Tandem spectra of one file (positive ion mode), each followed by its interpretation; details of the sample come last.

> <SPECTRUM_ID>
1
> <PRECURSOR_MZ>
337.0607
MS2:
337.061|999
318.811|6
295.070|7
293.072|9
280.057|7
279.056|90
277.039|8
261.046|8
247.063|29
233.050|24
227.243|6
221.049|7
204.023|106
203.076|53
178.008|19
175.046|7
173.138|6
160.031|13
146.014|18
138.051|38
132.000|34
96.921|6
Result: Ion formula probably C10H9N8O6+. This scan alone may not settle the call. Retention 0.3 min.
Annotated peaks: m/z 337.061 precursor; m/z 293.072 C9H9N8O4+; m/z 279.056 C8H7N8O4+; m/z 277.039 C8H5N8O4+; m/z 261.046 C8H5N8O3+
Chance of each structure for C5H4N4O3 [2M+H]+: Uric acid, O=c1[nH]c(=O)c2[nH]c(O)nc2[nH]1 (0.30); something else (0.70)

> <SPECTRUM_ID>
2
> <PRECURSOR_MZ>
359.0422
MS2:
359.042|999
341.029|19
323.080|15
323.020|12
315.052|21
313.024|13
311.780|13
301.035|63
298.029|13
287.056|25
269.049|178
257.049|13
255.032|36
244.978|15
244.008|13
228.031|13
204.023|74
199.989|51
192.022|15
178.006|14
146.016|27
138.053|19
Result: [2M+Na]+ of C5H4N4O3, probably Uric acid, O=c1[nH]c(=O)c2[nH]c(O)nc2[nH]1. This ion alone may not settle the call. Retention 0.3 min.
Annotated peaks: m/z 359.042 precursor; m/z 315.052 C9H8N8NaO4+; m/z 298.029 C9H5N7NaO4+; m/z 269.049 C8H6N8NaO2+

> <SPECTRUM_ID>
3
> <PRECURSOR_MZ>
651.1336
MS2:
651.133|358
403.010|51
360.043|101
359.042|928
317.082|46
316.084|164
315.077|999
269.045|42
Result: Formula candidates: C32H27O15+ 0.42. Retention 0.3 min.

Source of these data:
Species: Homo sapiens
Instrument: maXis
Study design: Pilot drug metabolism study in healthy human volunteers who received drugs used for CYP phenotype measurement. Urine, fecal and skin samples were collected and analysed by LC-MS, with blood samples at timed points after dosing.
Title: DrugMetabolism
MassIVE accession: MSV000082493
